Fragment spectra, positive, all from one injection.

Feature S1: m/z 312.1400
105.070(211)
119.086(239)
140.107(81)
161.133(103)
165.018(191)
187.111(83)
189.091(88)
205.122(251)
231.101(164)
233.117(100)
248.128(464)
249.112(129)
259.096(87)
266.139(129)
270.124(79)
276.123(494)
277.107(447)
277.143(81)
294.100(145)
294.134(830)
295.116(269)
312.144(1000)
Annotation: By mass alone: 161.133 C12H17+, 119.086 C9H11+, 105.070 C8H9+. Observed at 4.5 min.

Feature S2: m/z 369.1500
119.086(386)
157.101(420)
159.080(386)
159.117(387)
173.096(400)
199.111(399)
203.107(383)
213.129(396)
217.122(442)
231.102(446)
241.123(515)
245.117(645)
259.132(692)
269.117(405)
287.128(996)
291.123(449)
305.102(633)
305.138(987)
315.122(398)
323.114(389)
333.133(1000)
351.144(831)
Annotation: Reads as calcium adduct ion (CaC13H31NO6S+). Observed at 4.4 min.

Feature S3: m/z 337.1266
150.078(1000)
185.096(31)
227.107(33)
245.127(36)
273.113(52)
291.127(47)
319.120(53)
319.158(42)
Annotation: Ion formula probably C17H21O7+. This scan alone may not settle the call. Much of the strong signal is not assigned to this ion. Observed at 4.3 min.

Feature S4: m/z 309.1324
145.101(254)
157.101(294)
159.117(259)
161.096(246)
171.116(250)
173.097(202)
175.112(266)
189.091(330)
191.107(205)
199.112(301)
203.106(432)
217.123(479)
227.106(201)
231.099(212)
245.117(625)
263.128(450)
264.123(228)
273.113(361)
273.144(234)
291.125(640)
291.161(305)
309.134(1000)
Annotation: Losses from the precursor: CH2O2 to 263.128, CH2O2 + H2O to 245.117. Ion C16H21O6+, likely [M+H]+ of C16H20O6; structure open. Observed at 4.7 min.

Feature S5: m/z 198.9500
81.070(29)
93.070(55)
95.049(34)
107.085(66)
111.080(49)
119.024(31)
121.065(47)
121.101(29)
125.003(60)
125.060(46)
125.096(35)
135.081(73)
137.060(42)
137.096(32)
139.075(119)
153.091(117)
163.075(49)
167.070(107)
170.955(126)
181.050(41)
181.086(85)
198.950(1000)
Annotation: Losses from the precursor: CO to 170.955. Observed at 4.5 min.

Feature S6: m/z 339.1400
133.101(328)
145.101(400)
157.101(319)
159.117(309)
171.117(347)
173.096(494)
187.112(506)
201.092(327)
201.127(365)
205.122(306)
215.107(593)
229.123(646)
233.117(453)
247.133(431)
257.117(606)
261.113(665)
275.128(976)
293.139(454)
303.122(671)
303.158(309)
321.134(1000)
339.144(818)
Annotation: Reads as calcium adduct ion (CaC17H28O2Cl+). Observed at 4.8 min.

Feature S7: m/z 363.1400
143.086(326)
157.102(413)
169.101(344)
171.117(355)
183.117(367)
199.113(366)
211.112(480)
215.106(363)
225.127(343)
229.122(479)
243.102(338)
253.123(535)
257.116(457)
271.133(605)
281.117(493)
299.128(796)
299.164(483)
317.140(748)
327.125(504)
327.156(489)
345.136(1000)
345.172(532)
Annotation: By mass alone: 171.117 C13H15+, 169.101 C13H13+, 157.102 C12H13+. Observed at 4.6 min.

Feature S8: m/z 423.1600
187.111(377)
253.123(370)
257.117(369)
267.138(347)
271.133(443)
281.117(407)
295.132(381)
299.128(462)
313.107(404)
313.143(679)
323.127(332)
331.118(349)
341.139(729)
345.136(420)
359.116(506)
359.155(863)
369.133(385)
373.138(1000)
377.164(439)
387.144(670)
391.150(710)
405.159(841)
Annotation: Reads as metal adduct ion. Observed at 4.4 min.

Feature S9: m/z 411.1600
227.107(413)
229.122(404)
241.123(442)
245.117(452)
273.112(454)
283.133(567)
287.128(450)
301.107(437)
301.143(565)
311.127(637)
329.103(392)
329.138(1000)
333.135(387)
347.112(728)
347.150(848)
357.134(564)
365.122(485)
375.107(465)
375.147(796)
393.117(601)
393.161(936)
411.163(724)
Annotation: Reads as calcium adduct ion (CaC15H33NO7S+). Observed at 4.4 min.

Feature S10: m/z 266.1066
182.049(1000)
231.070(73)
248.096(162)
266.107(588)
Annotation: Losses from the precursor: H2O to 248.096. Likely CSc1nc(NCC=C(C)CO)c2[nH]cnc2n1 (C11H15N5OS, [M+H]+). Observed at 4.7 min.
Chance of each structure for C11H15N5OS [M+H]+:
CSc1nc(NCC=C(C)CO)c2[nH]cnc2n1 (80%)
something else (20%)

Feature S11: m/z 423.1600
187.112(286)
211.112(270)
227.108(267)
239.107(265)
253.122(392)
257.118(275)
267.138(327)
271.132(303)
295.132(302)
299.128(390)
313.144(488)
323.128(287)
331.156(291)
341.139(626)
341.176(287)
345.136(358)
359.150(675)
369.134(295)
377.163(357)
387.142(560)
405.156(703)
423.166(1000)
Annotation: Reads as calcium adduct ion (CaC16H33NO7S+). This scan alone may not settle the call. Observed at 4.9 min.

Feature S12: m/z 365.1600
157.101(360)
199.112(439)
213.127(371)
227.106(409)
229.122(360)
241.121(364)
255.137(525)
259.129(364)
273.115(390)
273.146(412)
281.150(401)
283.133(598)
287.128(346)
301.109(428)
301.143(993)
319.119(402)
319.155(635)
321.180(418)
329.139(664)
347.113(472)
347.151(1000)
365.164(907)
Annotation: Losses from the precursor: 2 H2O to 329.139, CH2O2 to 319.155, C2H6O to 319.119, CH2O2 + H2O to 301.143. Ion C19H25O7+, likely [M+H]+ of C19H24O7; structure open. Observed at 4.7 min.

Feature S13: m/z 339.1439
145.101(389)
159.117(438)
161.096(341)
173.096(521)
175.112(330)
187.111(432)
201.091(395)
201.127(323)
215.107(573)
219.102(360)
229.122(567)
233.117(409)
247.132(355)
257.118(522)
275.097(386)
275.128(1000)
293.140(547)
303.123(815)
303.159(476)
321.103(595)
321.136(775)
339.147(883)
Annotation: Losses from the precursor: 2 H2O to 303.123, CH2O2 to 293.140, CH2O2 + H2O to 275.128. By mass alone: 159.117 C12H15+. Observed at 4.4 min.

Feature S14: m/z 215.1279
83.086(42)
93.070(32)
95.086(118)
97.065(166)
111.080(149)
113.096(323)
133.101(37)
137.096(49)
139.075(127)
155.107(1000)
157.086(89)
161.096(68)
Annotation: Losses from the precursor: C2H4O2 to 155.107. Tentatively 8,10-dioxoundecanoic acid, CC(=O)CC(=O)CCCCCCC(=O)O (C11H18O4, [M+H]+). Observed at 4.9 min.
Chance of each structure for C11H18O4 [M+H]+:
8,10-dioxoundecanoic acid, CC(=O)CC(=O)CCCCCCC(=O)O (60%)
6,8-dioxononyl acetate, CC(=O)CC(=O)CCCCCOC(C)=O (3%)
something else (37%)

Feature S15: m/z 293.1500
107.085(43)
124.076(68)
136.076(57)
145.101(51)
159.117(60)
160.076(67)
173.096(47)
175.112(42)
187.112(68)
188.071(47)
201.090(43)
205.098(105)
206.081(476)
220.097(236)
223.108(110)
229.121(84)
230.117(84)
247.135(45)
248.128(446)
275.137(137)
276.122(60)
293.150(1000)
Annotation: Losses from the precursor: CH3NO to 248.128. Ion formula probably C15H21N2O4+. This scan alone may not settle the call. Observed at 4.5 min.

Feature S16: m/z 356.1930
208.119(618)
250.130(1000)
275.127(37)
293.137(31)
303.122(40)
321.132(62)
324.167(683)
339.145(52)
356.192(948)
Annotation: Losses from the precursor: CH4O to 324.167. Observed at 4.6 min.

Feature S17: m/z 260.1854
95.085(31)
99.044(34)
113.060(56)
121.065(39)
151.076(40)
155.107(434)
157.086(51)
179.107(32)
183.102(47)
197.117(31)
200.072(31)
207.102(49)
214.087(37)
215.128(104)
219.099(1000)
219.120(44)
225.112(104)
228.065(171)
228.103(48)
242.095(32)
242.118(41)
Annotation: Losses from the precursor: C2H7N to 215.128. Ion formula probably C13H26NO4+. The call may need more than this one scan. Observed at 4.9 min.

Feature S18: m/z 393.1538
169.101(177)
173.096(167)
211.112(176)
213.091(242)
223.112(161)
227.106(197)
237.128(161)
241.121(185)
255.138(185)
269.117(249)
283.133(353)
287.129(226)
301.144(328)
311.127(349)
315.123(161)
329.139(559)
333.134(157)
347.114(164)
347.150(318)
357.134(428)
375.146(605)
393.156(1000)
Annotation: Losses from the precursor: 2 H2O to 357.134, C2H4O2 to 333.134, CH2O2 + H2O to 329.139, C6H12O6 to 213.091. Composition C20H25O8+; not identified further. Observed at 4.6 min.

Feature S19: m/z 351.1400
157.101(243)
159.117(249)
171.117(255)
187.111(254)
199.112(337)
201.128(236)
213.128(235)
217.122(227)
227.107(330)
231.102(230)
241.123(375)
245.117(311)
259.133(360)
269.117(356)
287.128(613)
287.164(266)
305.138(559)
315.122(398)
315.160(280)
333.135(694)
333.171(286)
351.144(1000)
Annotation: Reads as calcium adduct ion (CaC18H28O2Cl+). Observed at 4.9 min.

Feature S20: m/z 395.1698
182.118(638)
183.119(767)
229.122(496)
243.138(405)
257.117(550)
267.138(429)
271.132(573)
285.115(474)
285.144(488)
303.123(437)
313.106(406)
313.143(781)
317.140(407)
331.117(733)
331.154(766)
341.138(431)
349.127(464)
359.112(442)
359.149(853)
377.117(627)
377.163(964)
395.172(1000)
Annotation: Losses from the precursor: 2 H2O to 359.149, C2H6O to 349.127, 3 H2O to 341.138, CH2O2 + H2O to 331.154. Ion C20H27O8+, likely [M+H]+ of C20H26O8; structure open. Observed at 4.8 min.

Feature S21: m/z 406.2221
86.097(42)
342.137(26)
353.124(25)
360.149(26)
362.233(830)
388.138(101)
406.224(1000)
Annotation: Losses from the precursor: CO2 to 362.233. Ion formula probably C22H32NO6+. Observed at 4.3 min.

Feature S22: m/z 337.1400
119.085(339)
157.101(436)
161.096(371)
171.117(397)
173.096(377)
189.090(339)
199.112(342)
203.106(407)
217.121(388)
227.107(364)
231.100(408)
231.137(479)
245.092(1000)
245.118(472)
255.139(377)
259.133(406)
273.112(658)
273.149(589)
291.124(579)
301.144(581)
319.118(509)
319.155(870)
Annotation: Ion formula probably C16H21N2O6+. This scan alone may not settle the call. Observed at 4.9 min.

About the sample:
Source given for the study: environmental samples
Instrument: Q Exactive
Sample: method: C18 reverse phase, positive ESI, Q Exactive; latitude and longitude as deposited: 34.85 N, 121.59 W; extract: PPL solid-phase extraction, methanol elution; material: seawater dissolved organic matter
Title: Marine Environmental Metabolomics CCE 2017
